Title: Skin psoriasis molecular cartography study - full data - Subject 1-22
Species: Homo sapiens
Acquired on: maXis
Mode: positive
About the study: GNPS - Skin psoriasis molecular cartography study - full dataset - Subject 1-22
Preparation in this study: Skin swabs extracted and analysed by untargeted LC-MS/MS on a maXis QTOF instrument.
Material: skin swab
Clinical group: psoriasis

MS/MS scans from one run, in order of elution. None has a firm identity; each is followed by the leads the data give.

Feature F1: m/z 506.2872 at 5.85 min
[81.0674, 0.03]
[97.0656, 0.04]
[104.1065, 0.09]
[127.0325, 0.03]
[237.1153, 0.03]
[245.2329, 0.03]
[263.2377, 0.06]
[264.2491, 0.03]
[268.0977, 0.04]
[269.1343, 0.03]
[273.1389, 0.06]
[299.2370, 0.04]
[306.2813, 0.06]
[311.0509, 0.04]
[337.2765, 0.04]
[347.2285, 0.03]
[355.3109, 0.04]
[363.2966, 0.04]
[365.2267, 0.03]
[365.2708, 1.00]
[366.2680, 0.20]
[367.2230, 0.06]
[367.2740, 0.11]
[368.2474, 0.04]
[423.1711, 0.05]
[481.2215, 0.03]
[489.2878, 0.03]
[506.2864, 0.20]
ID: Neutral losses: C2H8NO4P to 365.2708. Ion formula probably C24H45NO8P+.

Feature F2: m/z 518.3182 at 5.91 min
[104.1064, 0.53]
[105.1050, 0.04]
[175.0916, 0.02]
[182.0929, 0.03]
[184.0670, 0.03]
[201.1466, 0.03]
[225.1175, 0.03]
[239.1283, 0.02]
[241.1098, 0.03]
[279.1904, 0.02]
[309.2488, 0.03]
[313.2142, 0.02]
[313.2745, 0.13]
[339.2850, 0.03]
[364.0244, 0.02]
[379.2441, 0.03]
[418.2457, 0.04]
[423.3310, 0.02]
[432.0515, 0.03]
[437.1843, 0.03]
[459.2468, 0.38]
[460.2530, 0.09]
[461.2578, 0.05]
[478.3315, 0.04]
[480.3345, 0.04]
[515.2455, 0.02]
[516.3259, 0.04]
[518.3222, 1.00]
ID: Neutral losses: C3H9N to 459.2468. Likely the lipid LPC 16:0 (C24H50NO7P, [M+Na]+).

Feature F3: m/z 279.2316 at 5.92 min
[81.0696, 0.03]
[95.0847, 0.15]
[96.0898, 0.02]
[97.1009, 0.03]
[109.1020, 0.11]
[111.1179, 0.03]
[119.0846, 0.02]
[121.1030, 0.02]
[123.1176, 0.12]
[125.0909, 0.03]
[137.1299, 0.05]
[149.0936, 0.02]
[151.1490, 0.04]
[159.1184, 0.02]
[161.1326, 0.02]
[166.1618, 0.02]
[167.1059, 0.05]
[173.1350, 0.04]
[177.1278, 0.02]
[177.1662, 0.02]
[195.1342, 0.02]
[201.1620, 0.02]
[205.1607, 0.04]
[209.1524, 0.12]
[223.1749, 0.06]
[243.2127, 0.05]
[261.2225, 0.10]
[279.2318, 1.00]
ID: Neutral losses: H2O to 261.2225. Ion formula C18H31O2+; adduct and structure open.

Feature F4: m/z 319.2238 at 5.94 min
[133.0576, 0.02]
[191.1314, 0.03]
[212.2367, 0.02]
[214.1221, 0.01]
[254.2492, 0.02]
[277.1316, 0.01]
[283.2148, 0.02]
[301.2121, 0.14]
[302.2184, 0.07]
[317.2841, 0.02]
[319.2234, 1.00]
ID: Neutral losses: H2O to 301.2121. Ion formula probably C18H32NaO3+.

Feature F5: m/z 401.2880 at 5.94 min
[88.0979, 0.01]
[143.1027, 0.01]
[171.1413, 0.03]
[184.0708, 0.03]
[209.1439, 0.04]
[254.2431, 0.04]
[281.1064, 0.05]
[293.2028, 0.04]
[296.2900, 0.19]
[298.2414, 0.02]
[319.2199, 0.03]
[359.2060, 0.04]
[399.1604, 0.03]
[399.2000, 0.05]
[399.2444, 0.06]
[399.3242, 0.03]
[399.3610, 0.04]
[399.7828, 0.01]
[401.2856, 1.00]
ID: Ion formula probably C20H42NaO6+. Another ion of the same compound would help confirm this.

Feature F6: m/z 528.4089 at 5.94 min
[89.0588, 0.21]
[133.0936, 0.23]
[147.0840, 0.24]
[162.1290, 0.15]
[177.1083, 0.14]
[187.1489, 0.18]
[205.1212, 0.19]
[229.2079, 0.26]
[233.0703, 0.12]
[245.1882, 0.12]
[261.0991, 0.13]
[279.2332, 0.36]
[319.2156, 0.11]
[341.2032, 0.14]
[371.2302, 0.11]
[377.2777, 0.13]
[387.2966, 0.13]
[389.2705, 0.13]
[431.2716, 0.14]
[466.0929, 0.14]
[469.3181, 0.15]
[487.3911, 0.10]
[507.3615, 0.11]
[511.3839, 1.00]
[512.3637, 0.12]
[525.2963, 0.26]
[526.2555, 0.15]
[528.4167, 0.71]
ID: Neutral losses: NH3 to 511.3839. Fragments with one fitting formula: 89.0588 C4H9O2+. Often a marker: 89.0588 (polyethylene glycol unit); isomers are possible.

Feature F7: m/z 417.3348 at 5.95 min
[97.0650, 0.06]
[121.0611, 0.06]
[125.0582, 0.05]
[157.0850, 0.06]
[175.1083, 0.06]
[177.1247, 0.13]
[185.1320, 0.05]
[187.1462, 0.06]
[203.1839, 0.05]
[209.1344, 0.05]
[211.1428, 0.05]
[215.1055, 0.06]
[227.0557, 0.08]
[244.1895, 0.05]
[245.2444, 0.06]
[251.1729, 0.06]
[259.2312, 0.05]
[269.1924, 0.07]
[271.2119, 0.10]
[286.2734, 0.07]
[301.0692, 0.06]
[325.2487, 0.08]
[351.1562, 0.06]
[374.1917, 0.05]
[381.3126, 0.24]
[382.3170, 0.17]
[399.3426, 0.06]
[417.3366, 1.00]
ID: Neutral losses: 2 H2O to 381.3126. Ion formula probably C27H45O3+.

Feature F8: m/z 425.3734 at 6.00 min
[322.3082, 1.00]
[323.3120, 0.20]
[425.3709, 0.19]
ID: Tentatively CCCCCCCCC=CCCCCCCCC(=O)NCCC[N+](C)(C)CC(=O)[O-] or a related isomer (C25H48N2O3, [M+H]+).
Possible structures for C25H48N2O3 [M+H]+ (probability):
CCCCCCCCC=CCCCCCCCC(=O)NCCC[N+](C)(C)CC(=O)[O-]: 0.69
other: 0.31

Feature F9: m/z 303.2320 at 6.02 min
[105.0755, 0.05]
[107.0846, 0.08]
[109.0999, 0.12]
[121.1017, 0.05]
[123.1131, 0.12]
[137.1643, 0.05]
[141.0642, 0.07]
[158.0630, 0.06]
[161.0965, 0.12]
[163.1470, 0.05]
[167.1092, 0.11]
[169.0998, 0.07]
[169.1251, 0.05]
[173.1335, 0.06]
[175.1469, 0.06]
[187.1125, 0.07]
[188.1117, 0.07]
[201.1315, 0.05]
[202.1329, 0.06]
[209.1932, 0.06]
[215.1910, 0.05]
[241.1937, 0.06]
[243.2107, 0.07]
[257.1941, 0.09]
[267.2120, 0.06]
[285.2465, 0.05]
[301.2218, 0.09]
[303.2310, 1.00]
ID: Neutral losses: 2 H2O to 267.2120, C2H4O2 to 243.2107. Ion formula C20H31O2+; adduct and structure open.

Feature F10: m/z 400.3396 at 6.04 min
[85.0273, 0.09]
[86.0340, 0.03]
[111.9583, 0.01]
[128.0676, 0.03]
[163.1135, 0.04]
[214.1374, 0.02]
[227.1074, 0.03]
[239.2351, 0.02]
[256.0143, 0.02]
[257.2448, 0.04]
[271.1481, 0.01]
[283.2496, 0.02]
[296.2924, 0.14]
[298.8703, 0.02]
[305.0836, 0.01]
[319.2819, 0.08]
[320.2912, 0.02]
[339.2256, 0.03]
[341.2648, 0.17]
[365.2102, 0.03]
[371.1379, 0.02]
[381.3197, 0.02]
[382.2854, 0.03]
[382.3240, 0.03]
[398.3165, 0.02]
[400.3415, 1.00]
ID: Neutral losses: C3H9N to 341.2648. Ion formula probably C23H46NO4+.

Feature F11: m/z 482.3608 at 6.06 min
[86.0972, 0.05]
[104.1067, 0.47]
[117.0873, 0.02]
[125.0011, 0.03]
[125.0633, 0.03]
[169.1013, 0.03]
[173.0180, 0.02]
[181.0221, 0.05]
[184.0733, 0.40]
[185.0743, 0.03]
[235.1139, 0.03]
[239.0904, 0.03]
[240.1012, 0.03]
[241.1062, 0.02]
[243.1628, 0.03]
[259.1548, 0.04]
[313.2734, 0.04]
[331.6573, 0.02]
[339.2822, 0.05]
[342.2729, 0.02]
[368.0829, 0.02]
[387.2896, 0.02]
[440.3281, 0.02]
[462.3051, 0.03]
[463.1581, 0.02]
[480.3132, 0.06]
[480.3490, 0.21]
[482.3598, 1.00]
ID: Likely the lipid LPC O-16:0 (C24H52NO6P, [M+H]+). A better scan would help confirm this.

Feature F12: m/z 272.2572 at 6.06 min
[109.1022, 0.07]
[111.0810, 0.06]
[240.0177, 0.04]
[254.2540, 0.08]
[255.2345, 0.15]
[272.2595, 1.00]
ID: Ion formula probably C16H34NO2+.

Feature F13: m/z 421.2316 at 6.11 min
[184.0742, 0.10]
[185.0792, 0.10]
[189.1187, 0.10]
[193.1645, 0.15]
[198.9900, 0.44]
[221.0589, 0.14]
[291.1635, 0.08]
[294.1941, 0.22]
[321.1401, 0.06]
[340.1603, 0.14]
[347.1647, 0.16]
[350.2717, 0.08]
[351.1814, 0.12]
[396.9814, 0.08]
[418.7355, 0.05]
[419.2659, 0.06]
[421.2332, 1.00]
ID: Ion formula probably C18H39NaO7P+.

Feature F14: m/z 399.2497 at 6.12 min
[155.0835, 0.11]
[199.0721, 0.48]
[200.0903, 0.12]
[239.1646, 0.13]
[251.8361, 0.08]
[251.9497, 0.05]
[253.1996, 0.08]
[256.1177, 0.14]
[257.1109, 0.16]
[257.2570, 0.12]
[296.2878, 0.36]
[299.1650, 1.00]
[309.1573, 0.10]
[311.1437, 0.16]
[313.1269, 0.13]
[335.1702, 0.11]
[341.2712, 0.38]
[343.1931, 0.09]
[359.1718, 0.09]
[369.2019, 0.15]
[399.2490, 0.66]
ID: Ion formula C18H40O7P+; adduct and structure open. A better scan would help confirm this. Some main peaks are unassigned, so the spectrum may be mixed.

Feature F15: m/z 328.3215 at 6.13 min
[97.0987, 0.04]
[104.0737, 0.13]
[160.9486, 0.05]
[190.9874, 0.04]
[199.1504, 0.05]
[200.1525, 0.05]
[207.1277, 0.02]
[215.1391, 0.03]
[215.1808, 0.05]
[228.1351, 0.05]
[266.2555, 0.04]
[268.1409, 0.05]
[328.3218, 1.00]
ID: Ion formula probably C20H42NO2+.
